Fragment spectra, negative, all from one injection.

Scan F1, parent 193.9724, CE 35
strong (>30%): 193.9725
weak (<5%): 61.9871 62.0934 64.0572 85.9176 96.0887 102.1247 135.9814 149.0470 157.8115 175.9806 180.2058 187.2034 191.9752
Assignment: Reads as inorganic or metal-containing ion. This scan alone may not settle the call. Retention 12.0 min.

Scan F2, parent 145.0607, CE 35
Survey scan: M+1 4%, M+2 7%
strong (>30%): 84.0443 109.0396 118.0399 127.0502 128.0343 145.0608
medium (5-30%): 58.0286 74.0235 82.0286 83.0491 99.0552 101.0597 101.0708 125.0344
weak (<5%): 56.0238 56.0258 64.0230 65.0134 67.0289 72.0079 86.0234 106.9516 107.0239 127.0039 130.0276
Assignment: Neutral losses: NH3 to 128.0343, H2O to 127.0502, 2 H2O to 109.0396, CO2 to 101.0708. Retention 11.8 min.

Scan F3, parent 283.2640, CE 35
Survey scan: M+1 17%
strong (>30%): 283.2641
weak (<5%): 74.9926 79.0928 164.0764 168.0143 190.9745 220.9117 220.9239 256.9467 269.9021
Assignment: Tentative composition C18H35O2-. Retention 12.1 min.

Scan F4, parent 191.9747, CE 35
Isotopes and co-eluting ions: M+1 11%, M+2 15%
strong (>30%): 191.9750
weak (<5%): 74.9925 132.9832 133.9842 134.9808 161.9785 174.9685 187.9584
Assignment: Reads as inorganic or metal-containing ion. Retention 11.9 min.

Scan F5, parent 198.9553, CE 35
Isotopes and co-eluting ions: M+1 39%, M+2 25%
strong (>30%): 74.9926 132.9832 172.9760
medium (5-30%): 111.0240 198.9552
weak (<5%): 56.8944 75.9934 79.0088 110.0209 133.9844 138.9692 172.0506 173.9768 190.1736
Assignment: Reads as inorganic or metal-containing ion. Retention 12.1 min.

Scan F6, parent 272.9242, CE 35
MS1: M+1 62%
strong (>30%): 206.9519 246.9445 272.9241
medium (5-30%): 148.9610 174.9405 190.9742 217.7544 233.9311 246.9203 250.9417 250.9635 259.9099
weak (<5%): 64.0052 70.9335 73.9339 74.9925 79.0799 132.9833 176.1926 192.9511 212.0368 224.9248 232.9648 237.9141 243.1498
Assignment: Reads as inorganic or metal-containing ion. Retention 12.1 min.

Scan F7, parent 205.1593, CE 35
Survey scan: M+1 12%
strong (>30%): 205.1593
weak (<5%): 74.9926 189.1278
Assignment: Tentative composition C14H21O-. This scan alone may not settle the call. Retention 11.9 min.

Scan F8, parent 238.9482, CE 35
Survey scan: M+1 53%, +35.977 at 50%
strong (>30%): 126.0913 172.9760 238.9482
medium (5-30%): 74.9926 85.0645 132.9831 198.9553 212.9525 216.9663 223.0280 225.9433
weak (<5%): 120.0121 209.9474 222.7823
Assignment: Reads as inorganic or metal-containing ion. Retention 11.9 min.

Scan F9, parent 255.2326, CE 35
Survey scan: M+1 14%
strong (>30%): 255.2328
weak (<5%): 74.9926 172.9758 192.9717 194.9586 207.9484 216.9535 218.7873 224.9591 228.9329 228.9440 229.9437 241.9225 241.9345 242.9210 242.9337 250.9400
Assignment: Composition C16H31O2-; not identified further. Retention 12.1 min.

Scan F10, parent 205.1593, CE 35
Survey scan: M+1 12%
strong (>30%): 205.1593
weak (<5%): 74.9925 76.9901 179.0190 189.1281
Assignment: Tentative composition C14H21O-. This scan alone may not settle the call. Retention 12.2 min.

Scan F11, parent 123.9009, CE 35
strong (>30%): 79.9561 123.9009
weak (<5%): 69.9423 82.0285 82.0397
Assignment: Reads as inorganic or metal-containing ion. The spectrum may be mixed. Retention 11.8 min.

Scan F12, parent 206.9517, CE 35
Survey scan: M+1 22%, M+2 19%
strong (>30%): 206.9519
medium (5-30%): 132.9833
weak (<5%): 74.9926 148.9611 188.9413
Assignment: Reads as inorganic or metal-containing ion. This scan alone may not settle the call. Retention 12.1 min.

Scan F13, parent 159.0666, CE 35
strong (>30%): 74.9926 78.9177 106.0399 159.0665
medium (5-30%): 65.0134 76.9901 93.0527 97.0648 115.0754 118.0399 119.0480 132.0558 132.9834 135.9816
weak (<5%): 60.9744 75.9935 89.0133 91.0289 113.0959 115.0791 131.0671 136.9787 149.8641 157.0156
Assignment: Tentative composition C7H11O4-. This scan alone may not settle the call. Some main peaks are unassigned, so the spectrum may be mixed. The spectrum may be mixed. Retention 11.8 min.

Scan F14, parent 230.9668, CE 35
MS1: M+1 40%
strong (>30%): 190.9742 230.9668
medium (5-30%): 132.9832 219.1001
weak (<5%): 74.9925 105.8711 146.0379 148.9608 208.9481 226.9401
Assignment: Reads as inorganic or metal-containing ion. Retention 12.1 min.

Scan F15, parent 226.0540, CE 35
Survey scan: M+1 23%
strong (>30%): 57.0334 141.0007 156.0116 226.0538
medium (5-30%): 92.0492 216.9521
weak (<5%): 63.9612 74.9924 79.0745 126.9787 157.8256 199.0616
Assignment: Composition C10H12NO3S-; not identified further. This scan alone may not settle the call. Retention 12.0 min.

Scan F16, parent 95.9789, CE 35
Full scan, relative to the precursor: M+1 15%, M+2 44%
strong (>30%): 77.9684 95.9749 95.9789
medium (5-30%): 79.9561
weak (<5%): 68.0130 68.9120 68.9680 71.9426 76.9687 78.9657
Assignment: Reads as inorganic or metal-containing ion. Retention 11.8 min.

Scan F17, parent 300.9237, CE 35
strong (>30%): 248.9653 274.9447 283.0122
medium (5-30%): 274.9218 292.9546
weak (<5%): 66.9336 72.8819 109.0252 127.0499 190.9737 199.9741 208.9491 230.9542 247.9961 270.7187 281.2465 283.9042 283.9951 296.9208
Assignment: Reads as inorganic or metal-containing ion. Retention 11.8 min.

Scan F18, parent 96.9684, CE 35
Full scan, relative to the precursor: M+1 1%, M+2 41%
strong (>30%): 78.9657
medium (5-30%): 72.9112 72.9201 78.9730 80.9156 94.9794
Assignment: Reads as inorganic or metal-containing ion. This scan alone may not settle the call. Retention 11.8 min.

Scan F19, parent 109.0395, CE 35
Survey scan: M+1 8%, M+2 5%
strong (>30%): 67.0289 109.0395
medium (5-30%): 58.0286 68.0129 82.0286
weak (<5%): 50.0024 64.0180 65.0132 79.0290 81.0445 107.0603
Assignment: Neutral losses: HCN to 82.0286, C2H2O to 67.0289. Retention 12.2 min.

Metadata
Mass spectrometer: Q Exactive
This injection: treatment: 13C7,15N-labelled homarine; method: HILIC negative mode DDA; time: 6 hours; material: marine particulate matter on filter; dose: 90 nM; setting: Puget Sound seawater, 8 m depth, summer; latitude and longitude as deposited: 48.15 N, 123.01 W
Title: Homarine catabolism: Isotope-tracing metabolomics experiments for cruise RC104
